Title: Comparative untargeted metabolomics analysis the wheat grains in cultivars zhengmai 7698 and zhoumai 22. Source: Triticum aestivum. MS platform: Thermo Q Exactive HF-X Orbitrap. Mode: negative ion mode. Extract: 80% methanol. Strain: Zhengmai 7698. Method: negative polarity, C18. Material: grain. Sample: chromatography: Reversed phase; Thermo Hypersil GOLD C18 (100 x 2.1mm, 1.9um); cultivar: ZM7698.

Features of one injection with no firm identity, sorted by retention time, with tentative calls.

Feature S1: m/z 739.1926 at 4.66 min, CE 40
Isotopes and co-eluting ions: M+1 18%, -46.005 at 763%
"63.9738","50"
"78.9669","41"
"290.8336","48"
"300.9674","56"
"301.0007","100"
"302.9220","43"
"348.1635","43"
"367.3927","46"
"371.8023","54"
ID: Ion formula C27H38F3O20-; adduct and structure open. Another ion of the same compound would help confirm this. Much of the strong signal is not assigned to this ion.

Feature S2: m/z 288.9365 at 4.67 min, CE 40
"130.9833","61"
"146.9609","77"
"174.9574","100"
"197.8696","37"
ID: Likely inorganic or metal-containing ion. Estimated probability 0.65. The spectrum may be mixed.

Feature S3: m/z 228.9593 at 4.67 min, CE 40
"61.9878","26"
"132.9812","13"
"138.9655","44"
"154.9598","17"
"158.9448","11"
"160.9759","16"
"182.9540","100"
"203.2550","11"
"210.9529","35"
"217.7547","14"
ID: Likely inorganic or metal-containing ion. Estimated probability 0.80. The spectrum may be mixed.

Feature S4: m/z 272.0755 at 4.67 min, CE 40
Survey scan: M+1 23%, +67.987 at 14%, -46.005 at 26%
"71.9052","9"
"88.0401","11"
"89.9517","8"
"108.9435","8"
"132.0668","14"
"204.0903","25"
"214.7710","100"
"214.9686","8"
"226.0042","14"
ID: Best ion formula, uncertain: C9H15NNaO7-. Another ion of the same compound would help confirm this. Much of the strong signal is not assigned to this ion.

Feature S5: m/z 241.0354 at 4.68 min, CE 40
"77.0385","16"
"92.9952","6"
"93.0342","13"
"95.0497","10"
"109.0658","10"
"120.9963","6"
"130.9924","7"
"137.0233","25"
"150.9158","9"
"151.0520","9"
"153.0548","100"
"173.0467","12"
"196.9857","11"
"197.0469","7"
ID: Best ion formula, uncertain: C10H9O7-. Estimated probability 0.63. The spectrum may be mixed.
Peak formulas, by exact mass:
- 77.0385: C6H5-
- 93.0342: C6H5O-
- 95.0497: C6H7O-
- 109.0658: C7H9O-
- 137.0233: C7H5O3-
- 153.0548: C8H9O3- (C2O4 lost)

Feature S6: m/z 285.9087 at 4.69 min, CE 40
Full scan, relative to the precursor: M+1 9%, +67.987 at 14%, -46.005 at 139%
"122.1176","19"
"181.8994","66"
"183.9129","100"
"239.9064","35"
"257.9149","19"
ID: Likely inorganic or metal-containing ion. Estimated probability 0.80.

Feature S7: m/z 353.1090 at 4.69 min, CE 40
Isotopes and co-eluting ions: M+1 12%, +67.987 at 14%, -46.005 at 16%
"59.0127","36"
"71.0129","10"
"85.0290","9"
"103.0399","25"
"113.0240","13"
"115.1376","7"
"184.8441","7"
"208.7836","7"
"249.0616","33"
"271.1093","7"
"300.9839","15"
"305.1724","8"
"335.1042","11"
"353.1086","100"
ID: No confident match or formula.

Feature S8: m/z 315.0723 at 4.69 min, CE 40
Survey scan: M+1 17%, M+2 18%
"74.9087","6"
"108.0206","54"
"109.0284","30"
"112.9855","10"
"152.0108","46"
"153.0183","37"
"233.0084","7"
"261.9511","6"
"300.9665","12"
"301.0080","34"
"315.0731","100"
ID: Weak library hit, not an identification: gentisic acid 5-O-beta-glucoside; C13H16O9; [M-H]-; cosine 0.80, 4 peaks. Tentative formulas, best first: C13H15O9-, score 0.87. The first would be C13H16O9 as [M-H]-. Assuming C13H15O9-: fragment formulas: 153.0183 C7H5O4-, 109.0284 C6H5O2-. Losses from the precursor: C6H10O5 to 153.0183.

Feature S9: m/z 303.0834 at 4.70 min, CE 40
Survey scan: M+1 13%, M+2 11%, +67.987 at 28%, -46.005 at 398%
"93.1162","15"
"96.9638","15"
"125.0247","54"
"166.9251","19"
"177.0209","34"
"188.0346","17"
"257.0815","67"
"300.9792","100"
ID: Best ion formula, uncertain: C11H15N2O8-. Another ion of the same compound would help confirm this.

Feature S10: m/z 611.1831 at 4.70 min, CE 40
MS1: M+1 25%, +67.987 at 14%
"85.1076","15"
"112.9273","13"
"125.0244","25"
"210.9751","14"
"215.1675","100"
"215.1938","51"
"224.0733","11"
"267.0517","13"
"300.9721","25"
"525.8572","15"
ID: Best ion formula, uncertain: C24H35O18-. A better scan would help confirm this. Much of the strong signal is not assigned to this ion.

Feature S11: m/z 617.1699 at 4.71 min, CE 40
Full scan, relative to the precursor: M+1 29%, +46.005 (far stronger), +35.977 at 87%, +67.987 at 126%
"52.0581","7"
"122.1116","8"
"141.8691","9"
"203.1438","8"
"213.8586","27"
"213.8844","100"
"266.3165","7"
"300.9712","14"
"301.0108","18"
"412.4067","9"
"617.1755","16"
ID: Ion formula C24H34NaO17-; adduct and structure open. Another ion of the same compound would help confirm this. Much of the strong signal is not assigned to this ion.

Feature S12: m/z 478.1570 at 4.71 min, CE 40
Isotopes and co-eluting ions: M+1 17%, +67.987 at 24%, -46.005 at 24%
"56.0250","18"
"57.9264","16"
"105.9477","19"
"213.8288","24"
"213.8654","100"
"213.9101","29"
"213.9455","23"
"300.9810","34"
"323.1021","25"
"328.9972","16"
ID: Best ion formula, uncertain: C19H28NO13-. Much of the strong signal is not assigned to this ion.

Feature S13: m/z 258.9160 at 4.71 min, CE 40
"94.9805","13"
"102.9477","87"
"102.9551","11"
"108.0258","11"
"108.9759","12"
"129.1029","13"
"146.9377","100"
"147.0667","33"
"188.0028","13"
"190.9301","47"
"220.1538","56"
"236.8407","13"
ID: No confident match or formula. The spectrum may be mixed.

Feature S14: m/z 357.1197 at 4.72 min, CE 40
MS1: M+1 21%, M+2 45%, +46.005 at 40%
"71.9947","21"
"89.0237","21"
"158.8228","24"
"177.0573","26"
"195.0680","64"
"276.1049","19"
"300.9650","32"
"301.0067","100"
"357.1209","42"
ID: Ion formula C16H21O9-; adduct and structure open. A better scan would help confirm this. Much of the strong signal is not assigned to this ion.

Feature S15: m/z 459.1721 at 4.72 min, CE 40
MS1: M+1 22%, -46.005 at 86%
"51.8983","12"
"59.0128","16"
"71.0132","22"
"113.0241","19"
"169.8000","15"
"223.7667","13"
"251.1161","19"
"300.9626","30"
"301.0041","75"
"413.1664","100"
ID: Best ion formula, uncertain: C17H31O14-. A better scan would help confirm this.

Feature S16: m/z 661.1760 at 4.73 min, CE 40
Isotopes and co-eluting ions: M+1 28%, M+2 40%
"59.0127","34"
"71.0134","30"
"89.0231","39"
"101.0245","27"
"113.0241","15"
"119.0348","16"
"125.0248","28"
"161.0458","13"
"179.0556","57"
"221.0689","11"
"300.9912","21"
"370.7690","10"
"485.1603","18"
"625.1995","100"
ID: Best ion formula, uncertain: C25H38ClO18-. Estimated probability 0.69.
Peak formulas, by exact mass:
- 59.0127: C2H3O2-
- 71.0134: C3H3O2-
- 89.0231: C3H5O3-
- 101.0245: C4H5O3-
- 113.0241: C5H5O3-
- 119.0348: C4H7O4-
- 179.0556: C6H11O6-

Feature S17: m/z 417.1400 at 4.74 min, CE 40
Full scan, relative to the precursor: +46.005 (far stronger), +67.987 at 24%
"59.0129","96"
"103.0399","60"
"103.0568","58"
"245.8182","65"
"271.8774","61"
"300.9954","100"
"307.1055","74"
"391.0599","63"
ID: Ion formula C18H25O11-; adduct and structure open. A better scan would help confirm this. Much of the strong signal is not assigned to this ion.

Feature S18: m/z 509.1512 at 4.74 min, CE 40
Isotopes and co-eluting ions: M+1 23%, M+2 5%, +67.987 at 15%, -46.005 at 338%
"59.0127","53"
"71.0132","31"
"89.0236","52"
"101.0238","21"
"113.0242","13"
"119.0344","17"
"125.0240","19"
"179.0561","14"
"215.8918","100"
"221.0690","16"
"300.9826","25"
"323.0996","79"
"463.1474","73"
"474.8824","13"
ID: Ion formula C20H29O15-; adduct and structure open.

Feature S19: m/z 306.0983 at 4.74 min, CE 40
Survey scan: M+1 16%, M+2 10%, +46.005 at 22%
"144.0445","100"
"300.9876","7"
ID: Best ion formula, uncertain: C15H16NO6-. Estimated probability 0.52.
Peak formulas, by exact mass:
- 144.0445: C9H6NO-
Candidates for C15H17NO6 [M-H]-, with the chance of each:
- beta-glucosyl-8-hydroxyquinoline, OCC1OC(Oc2cccc3cccnc23)C(O)C(O)C1O 25%
- none of these 75%

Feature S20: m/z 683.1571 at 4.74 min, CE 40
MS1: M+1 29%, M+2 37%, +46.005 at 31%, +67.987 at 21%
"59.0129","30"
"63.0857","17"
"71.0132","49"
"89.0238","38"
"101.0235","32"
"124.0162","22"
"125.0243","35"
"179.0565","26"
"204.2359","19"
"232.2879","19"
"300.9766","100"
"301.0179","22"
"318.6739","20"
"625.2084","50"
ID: No annotation.

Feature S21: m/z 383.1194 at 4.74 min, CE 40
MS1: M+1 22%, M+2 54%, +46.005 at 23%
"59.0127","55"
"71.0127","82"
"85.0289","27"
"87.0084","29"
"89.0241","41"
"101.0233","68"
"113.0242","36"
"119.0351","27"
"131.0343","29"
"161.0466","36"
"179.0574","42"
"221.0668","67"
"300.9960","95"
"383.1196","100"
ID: Losses from the precursor: C12H20O10 to 59.0127.

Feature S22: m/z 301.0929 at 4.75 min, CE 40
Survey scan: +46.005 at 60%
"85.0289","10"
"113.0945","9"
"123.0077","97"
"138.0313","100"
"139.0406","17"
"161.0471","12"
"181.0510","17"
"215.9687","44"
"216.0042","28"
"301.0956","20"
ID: [M-H]- of C13H18O8; a weak lead is Tachioside, COc1cc(OC2OC(CO)C(O)C(O)C2O)ccc1O or something close to it. Class: Organooxygen compounds. Estimated probability 0.50.
Peak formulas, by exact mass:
- 85.0289: C4H5O2-
- 138.0313: C7H6O3-•
Candidates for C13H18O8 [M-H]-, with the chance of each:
- Tachioside, COc1cc(OC2OC(CO)C(O)C(O)C2O)ccc1O 18%
- Methoxybenzenediol + O-Hex, COc1cc(O)ccc1OC1OC(CO)C(O)C(O)C1O 5%
- none of these 77%

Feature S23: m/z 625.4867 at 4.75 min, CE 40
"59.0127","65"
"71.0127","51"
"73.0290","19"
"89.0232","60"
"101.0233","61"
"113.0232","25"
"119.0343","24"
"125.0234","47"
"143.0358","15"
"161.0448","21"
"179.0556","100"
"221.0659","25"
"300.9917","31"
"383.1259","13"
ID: No confident match or formula. The spectrum may be mixed.

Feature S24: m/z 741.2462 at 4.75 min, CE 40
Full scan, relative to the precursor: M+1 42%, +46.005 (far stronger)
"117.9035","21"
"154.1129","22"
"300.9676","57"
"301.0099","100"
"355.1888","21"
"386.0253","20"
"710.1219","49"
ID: Best ion formula, uncertain: C30H45O21-. Another ion of the same compound would help confirm this. Much of the strong signal is not assigned to this ion.

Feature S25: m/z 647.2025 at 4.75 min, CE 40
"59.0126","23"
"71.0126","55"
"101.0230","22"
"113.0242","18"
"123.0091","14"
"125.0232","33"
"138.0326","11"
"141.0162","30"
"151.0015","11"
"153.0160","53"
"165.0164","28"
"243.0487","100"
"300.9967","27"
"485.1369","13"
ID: Best ion formula, uncertain: C24H39O20-. Estimated probability 0.67. The spectrum may be mixed.
Peak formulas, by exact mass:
- 59.0126: C2H3O2-
- 71.0126: C3H3O2-
- 101.0230: C4H5O3-
- 113.0242: C5H5O3-
- 125.0232: C6H5O3-
- 243.0487: C10H11O7-

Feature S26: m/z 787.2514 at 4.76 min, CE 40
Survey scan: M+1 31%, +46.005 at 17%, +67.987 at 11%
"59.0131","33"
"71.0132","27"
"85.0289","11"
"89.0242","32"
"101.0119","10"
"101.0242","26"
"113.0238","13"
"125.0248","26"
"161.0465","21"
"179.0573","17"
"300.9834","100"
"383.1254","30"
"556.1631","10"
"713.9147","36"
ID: Best ion formula, uncertain: C31H47O23-.

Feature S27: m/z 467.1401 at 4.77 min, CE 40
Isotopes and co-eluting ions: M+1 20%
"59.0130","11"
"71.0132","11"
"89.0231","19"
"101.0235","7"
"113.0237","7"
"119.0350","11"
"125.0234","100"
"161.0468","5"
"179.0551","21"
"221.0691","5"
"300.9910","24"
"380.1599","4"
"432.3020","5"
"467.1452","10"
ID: Ion C18H27O14-, likely [M-H]- of C18H28O14; structure open. Estimated probability 0.85.
Peak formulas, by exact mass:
- 59.0130: C2H3O2-
- 71.0132: C3H3O2-
- 89.0231: C3H5O3-
- 101.0235: C4H5O3-
- 113.0237: C5H5O3-
- 119.0350: C4H7O4-
- 125.0234: C6H5O3-
- 179.0551: C6H11O6-

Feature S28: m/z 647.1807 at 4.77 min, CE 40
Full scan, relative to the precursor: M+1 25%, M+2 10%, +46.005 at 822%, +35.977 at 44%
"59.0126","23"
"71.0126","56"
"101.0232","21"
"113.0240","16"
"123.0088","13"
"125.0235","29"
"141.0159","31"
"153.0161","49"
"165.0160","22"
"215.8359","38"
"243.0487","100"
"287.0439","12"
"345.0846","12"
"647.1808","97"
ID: Unassigned.

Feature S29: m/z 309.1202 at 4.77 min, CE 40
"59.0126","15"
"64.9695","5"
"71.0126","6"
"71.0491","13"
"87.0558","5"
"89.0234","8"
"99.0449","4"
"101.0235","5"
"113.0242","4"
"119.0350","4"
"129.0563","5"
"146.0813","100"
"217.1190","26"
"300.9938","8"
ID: Tentative formulas, best first: C13H17N4O5-, score 0.34. The spectrum may be mixed.
